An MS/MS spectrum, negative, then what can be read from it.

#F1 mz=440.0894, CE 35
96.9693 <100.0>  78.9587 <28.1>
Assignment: Ion C12H24O15P-, likely [M-H]- of C12H25O15P; structure open. What was isolated is the M+1 isotope of that ion. It comes off at 0.8 min.

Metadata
Species: Homo sapiens
MS platform: Thermo Fusion Tribrid Orbitrap
Study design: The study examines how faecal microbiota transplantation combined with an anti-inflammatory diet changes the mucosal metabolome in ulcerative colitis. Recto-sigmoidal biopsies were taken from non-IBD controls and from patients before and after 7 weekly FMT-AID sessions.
Material: colon biopsy
Treatment: before FMT-AID
Clinical group: ulcerative colitis
Sample: sample source: Biopsy; factor: Pre-FMT
Data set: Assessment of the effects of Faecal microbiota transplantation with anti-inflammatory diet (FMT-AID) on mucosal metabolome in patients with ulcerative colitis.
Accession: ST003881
